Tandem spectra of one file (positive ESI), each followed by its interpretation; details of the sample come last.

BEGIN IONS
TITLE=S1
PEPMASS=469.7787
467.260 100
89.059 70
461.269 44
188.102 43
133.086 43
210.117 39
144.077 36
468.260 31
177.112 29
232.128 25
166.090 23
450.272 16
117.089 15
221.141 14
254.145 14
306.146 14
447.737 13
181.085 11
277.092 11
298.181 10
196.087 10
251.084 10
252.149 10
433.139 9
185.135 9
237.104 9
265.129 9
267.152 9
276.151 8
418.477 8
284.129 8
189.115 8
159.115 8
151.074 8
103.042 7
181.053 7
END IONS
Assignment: Fragments with one fitting formula: 144.077 C5H10N3O2+. No confident formula. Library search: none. RT 193 s.

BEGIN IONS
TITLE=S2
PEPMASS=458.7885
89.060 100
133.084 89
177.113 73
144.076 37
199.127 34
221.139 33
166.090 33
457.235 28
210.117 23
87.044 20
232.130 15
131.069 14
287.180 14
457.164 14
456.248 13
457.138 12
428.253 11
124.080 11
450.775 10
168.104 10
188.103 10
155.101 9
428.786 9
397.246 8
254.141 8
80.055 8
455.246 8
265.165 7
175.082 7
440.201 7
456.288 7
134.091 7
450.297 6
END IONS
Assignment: Fragments with one fitting formula: 89.060 C4H9O2+, 87.044 C4H7O2+. Possible markers: 89.060 (polyethylene glycol unit). No confident formula. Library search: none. RT 192 s.

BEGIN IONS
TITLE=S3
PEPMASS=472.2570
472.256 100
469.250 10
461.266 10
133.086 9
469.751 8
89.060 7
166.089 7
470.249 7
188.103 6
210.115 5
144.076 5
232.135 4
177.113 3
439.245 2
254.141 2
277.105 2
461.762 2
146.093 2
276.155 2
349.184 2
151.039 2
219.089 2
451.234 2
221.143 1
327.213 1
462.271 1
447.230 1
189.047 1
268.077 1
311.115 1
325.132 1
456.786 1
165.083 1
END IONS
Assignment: Fragments with one fitting formula: 146.093 C5H12N3O2+, 144.076 C5H10N3O2+, 89.060 C4H9O2+. Possible markers: 89.060 (polyethylene glycol unit). No confident formula. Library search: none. RT 192 s.

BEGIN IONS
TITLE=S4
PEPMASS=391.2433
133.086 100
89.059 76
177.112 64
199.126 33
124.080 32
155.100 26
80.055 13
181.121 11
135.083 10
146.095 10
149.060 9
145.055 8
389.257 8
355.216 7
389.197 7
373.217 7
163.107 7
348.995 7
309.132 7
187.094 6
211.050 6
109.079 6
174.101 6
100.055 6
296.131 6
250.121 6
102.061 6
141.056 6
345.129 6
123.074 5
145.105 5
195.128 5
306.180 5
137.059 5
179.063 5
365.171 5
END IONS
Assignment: Fragments with one fitting formula: 89.059 C4H9O2+. Possible markers: 89.059 (polyethylene glycol unit). Candidate ion formulas, none certain: C18H35N2O7+ 0.10. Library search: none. RT 192 s.

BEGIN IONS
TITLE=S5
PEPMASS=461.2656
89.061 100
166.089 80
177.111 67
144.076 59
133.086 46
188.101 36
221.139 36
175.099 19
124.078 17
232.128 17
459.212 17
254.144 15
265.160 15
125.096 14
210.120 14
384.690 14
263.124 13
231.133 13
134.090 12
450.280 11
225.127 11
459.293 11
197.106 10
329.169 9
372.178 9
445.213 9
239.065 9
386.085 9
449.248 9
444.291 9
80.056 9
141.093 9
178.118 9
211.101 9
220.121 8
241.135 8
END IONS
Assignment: Fragments with one fitting formula: 89.061 C4H9O2+. Possible markers: 89.061 (polyethylene glycol unit). No confident formula. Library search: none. RT 194 s.

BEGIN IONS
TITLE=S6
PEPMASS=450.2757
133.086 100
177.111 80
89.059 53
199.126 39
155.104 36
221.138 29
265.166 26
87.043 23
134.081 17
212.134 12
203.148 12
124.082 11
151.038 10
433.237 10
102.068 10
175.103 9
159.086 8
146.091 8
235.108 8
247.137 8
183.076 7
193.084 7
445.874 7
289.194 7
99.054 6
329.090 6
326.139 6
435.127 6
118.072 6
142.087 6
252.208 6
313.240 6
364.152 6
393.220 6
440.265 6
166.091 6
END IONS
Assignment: Fragments with one fitting formula: 134.081 C5H12NO3+, 89.059 C4H9O2+, 87.043 C4H7O2+. Possible markers: 89.059 (polyethylene glycol unit). No confident formula. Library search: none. RT 194 s.

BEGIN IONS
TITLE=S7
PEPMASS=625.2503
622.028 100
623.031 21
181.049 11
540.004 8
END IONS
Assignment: Best ion formula, uncertain: C30H41O14+. Some main peaks are unassigned, so the spectrum may be mixed. RT 191 s.

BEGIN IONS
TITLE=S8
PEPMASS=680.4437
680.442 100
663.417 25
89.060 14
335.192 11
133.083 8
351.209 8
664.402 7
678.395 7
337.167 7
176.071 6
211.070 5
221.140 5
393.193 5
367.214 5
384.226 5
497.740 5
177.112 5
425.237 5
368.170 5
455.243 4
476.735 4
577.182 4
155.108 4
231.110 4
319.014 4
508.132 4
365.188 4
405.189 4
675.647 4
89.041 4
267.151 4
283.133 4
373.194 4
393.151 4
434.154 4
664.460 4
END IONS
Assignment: Neutral losses: NH3 to 663.417. Fragments with one fitting formula: 89.060 C4H9O2+. Possible markers: 89.060 (polyethylene glycol unit). No confident formula. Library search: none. RT 191 s.
